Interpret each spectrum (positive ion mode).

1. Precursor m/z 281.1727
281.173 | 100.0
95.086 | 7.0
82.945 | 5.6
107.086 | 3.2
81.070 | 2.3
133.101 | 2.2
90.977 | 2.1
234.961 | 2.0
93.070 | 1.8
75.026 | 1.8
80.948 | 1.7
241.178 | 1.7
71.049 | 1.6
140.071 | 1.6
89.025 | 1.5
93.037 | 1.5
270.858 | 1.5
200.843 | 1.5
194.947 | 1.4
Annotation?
Composition C14H26NaO4+; not identified further. Another ion of the same compound would help confirm this. Retention time: 193 s.

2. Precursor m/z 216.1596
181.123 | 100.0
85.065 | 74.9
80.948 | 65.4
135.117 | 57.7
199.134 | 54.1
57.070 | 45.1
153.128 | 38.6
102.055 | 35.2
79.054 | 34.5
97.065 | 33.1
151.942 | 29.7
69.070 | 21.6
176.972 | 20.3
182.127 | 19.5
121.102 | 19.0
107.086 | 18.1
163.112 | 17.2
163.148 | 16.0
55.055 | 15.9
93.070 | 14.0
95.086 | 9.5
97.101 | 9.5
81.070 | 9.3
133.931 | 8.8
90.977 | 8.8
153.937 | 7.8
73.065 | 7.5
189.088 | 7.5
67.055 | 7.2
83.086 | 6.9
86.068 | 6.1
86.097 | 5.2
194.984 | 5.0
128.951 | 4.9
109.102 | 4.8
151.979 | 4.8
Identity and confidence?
Composition C11H22NO3+; not identified further. This scan alone may not settle the call. Estimated probability 0.98. Retention time: 206 s.

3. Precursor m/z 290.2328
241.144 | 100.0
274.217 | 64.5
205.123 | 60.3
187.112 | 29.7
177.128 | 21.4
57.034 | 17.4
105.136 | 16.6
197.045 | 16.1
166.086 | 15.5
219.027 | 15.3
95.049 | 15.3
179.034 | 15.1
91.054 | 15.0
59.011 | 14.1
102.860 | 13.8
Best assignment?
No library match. Formula: undetermined. Small ions: 57.034 C3H5O+. Retention time: 219 s.

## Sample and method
Source: Mus musculus
MS platform: Q Exactive
Material: blood plasma
Time: 10 weeks
Study: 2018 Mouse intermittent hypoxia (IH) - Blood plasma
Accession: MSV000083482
